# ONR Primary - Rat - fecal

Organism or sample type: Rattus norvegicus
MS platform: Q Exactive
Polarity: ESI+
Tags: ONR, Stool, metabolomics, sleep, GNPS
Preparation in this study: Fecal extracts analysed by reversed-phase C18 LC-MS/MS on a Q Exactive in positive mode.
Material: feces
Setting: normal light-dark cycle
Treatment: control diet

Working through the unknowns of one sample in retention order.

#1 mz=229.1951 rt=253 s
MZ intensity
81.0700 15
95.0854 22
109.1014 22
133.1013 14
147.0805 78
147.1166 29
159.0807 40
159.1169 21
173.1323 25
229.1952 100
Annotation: Ion formula probably C17H25+. Estimated probability 0.74.
Peaks: 81.0700: C6H9+; 95.0854: C7H11+; 109.1014: C8H13+; 133.1013: C10H13+ (C7H12 lost); 147.1166: C11H15+ (C6H10 lost); 159.1169: C12H15+ (C5H10 lost); 173.1323: C13H17+ (C4H8 lost); 229.1952: precursor

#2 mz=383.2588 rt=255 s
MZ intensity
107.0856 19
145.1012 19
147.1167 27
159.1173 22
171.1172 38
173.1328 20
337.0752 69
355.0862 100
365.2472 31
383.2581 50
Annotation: Ion formula probably C25H35O3+. This ion alone may not settle the call. Estimated probability 0.70.
Peaks: 107.0856: C8H11+; 145.1012: C11H13+; 147.1167: C11H15+; 159.1173: C12H15+; 171.1172: C13H15+; 173.1328: C13H17+; 365.2472: C25H33O2+ (H2O lost); 383.2581: precursor

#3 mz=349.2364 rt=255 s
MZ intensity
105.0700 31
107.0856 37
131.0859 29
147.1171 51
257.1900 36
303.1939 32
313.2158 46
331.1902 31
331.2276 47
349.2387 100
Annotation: [M+H]+ of C21H32O4; a weak lead is Alfadolone, CC12CC(=O)C3C(CCC4CC(O)CCC43C)C1CCC2C(=O)CO or something close to it. Estimated probability 0.66.
Structure candidates for C21H32O4 [M+H]+, most likely first: Alfadolone, CC12CC(=O)C3C(CCC4CC(O)CCC43C)C1CCC2C(=O)CO: 45%; CC(=O)C1(O)CCC2C3CCC4CC(O)CCC4(C)C3C(=O)CC21C: 20%; CC(=O)C1CCC2C3CCC4CC(O)C(O)CC4(C)C3C(=O)CC12C: 7%; none of these: 28%
Peaks: 105.0700: C8H9+; 107.0856: C8H11+; 131.0859: C10H11+; 147.1171: C11H15+; 257.1900: C18H25O+ (C3H8O3 lost); 313.2158: C21H29O2+ (2 H2O lost); 331.2276: C21H31O3+ (H2O lost); 349.2387: precursor

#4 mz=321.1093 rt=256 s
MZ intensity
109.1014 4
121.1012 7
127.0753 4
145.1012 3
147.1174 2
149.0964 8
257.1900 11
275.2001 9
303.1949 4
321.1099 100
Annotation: Ion formula probably C18H18NaO4+. This scan alone may not settle the call. Estimated probability 0.69.
Structure candidates for C18H18O4 [M+Na]+, most likely first: metochalcone, COc1ccc(C=CC(=O)c2ccc(OC)cc2OC)cc1: 21%; 5,7-dimethoxy-8-methyl-2-phenyl-2,3-dihydrochromen-4-one, COc1cc(OC)c2c(c1C)OC(c1ccccc1)CC2=O: 3%; none of these: 76%
Peaks: 109.1014: C8H13+; 121.1012: C9H13+; 127.0753: C7H11O2+; 145.1012: C11H13+; 147.1174: C11H15+; 149.0964: C10H13O+; 321.1099: precursor

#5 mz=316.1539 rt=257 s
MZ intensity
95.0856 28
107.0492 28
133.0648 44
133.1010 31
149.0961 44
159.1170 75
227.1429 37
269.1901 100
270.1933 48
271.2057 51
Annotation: Ion formula C18H22NO4+; adduct and structure open. This scan alone may not settle the call. Estimated probability 0.97.
Peaks: 95.0856: C7H11+; 107.0492: C7H7O+; 133.0648: C9H9O+; 133.1010: C10H13+; 149.0961: C10H13O+; 159.1170: C12H15+; 227.1429: C16H19O+ (C2H3NO3 lost)

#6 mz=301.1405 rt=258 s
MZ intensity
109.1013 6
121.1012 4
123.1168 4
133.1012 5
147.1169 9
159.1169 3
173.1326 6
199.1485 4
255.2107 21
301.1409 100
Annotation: Likely formula C16H22O4 ([M+Na]+, ion C16H22NaO4+). Estimated probability 0.81.
Peaks: 109.1013: C8H13+; 121.1012: C9H13+; 123.1168: C9H15+; 133.1012: C10H13+; 147.1169: C11H15+; 159.1169: C12H15+; 173.1326: C13H17+; 199.1485: C15H19+; 301.1409: precursor

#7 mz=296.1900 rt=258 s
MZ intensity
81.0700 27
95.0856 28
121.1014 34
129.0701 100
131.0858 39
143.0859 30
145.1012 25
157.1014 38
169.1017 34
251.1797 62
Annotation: Fragments with one fitting formula: 145.1012 C11H13+, 131.0858 C10H11+, 121.1014 C9H13+, 95.0856 C7H11+, 81.0700 C6H9+.

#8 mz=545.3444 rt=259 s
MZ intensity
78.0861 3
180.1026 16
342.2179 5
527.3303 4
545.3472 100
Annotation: Ion formula probably C30H50NaO7+. This scan alone may not settle the call.

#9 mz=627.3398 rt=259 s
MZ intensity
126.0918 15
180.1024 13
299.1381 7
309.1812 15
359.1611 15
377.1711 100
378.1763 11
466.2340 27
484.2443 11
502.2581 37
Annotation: Ion formula probably C33H47N4O8+. Estimated probability 0.63.
Peaks: 126.0918: C7H12NO+; 180.1024: C10H14NO2+; 299.1381: C17H19N2O3+; 309.1812: C16H25N2O4+; 359.1611: C19H23N2O5+; 377.1711: C19H25N2O6+; 466.2340: C26H32N3O5+; 484.2443: C26H34N3O6+; 502.2581: C31H36NO5+

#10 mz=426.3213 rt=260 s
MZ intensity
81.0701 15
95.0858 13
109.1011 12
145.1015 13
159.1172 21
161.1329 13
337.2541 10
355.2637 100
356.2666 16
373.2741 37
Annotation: [M+NH4]+ of C24H40O5, probably Muricholic acid, CC(CCC(=O)O)C1CCC2C3C(O)C(O)C4CC(O)CCC4(C)C3CCC12C. Likely class: Steroids and steroid derivatives. Estimated probability 0.72.
Structure candidates for C24H40O5 [M+NH4]+, most likely first: Muricholic acid, CC(CCC(=O)O)C1CCC2C3C(O)C(O)C4CC(O)CCC4(C)C3CCC12C: 72%; CC(CCC(=O)O)C1CCC2C3C(O)CC4CC(O)CCC4(C)C3C(O)CC12C: 5%; none of these: 23%
Peaks: 81.0701: C6H9+; 95.0858: C7H11+; 109.1011: C8H13+; 145.1015: C11H13+; 159.1172: C12H15+; 161.1329: C12H17+; 337.2541: C24H33O+ (H11NO4 lost); 355.2637: C24H35O2+ (H9NO3 lost); 373.2741: C24H37O3+ (2 H2O + NH3 lost)

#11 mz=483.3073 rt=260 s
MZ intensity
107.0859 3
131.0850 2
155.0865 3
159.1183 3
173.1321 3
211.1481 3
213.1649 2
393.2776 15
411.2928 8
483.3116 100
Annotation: Ion formula probably C28H44NaO5+. This ion alone may not settle the call. Estimated probability 0.63.
Peaks: 107.0859: C8H11+; 131.0850: C10H11+; 155.0865: C12H11+; 173.1321: C13H17+; 211.1481: C16H19+; 213.1649: C16H21+; 483.3116: precursor

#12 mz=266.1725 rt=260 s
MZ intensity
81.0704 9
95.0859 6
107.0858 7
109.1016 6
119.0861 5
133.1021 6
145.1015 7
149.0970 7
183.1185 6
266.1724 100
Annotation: Ion formula probably C13H25NNaO3+. This ion alone may not settle the call. Estimated probability 0.87.
Peaks: 81.0704: C6H9+; 95.0859: C7H11+; 107.0858: C8H11+; 109.1016: C8H13+; 119.0861: C9H11+; 133.1021: C10H13+; 145.1015: C11H13+; 149.0970: C10H13O+; 266.1724: precursor

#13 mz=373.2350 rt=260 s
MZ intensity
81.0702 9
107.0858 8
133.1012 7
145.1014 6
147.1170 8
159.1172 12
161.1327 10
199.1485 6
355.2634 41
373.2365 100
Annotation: Ion formula probably C21H34NaO4+. Estimated probability 0.50.
Structure candidates for C21H34O4 [M+Na]+, most likely first: Tetrahydrocorticosterone, CC12CC(O)C3C(CCC4CC(O)CCC43C)C1CCC2C(=O)CO: 38%; none of these: 62%
Peaks: 81.0702: C6H9+; 107.0858: C8H11+; 133.1012: C10H13+; 145.1014: C11H13+; 147.1170: C11H15+; 159.1172: C12H15+; 161.1327: C12H17+; 199.1485: C15H19+; 373.2365: precursor

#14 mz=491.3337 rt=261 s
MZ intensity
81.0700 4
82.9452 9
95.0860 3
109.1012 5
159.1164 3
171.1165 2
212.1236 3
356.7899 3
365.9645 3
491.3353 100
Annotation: Fragments with one fitting formula: 171.1165 C13H15+, 159.1164 C12H15+, 109.1012 C8H13+, 95.0860 C7H11+, 81.0700 C6H9+.

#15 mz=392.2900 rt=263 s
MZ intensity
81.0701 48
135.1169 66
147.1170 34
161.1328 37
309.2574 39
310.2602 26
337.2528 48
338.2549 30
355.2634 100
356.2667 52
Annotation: Fragments with one fitting formula: 161.1328 C12H17+, 147.1170 C11H15+, 135.1169 C10H15+, 81.0701 C6H9+.
